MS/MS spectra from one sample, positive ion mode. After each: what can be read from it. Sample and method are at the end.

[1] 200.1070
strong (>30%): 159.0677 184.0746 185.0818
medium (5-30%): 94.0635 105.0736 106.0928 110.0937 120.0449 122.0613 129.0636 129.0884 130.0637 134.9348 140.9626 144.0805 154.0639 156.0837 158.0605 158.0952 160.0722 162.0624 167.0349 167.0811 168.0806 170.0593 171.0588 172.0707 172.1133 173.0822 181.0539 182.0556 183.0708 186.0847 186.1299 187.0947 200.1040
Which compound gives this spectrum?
Losses from the precursor: CH4O to 168.0806, C3H6 to 158.0605. By mass alone: 144.0805 C10H10N+. No confident formula. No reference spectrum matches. Retention 3.6 min.

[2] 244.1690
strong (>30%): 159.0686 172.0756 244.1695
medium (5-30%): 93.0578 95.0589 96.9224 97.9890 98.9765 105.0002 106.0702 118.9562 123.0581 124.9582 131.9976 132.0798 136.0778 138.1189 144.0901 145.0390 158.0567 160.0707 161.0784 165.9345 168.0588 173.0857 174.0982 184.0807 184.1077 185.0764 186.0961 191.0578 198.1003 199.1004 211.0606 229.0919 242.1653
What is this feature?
Ion C16H22NO+, likely [M+H]+ of C16H21NO; structure open. Retention 3.7 min.

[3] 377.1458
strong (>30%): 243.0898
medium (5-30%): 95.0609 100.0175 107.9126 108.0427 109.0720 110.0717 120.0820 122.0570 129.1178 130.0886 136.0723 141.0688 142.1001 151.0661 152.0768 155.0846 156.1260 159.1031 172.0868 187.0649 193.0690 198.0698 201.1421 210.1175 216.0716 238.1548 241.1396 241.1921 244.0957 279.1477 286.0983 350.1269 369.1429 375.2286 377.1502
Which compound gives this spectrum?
Tentatively Riboflavin, Cc1cc2nc3c(=O)[nH]c(=O)nc-3n(CC(O)C(O)C(O)CO)c2cc1C (C17H20N4O6, [M+H]+). Class: Pteridines and derivatives. Retention 3.0 min.
Chance of each structure for C17H20N4O6 [M+H]+: Riboflavin, Cc1cc2nc3c(=O)[nH]c(=O)nc-3n(CC(O)C(O)C(O)CO)c2cc1C (0.61) | Cc1ccc2c(nc3c(=O)[nH]c(=O)nc-3n2CC(O)C(O)C(O)CO)c1C (0.12) | something else (0.27)
Peak assignments: 279.1477 = C15H21NO4+• | 243.0898 = C14H13NO3+• | 172.0868 = C10H10N3+ | 159.1031 = C11H13N+• | 155.0846 = C12H11+ | 141.0688 = C11H9+ | 136.0723 = C3H10N3O3+ | 110.0717 = C5H8N3+ | 108.0427 = C4H4N4+• | 95.0609 = C5H7N2+

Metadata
Study organism: Pseudomonas aeruginosa group
Acquired on: maXis
Material: sputum culture in artificial CF medium
Health: cystic fibrosis
Setting: pH 5
Title: WinCF pH Experiments
Tags: cystic fibrosis
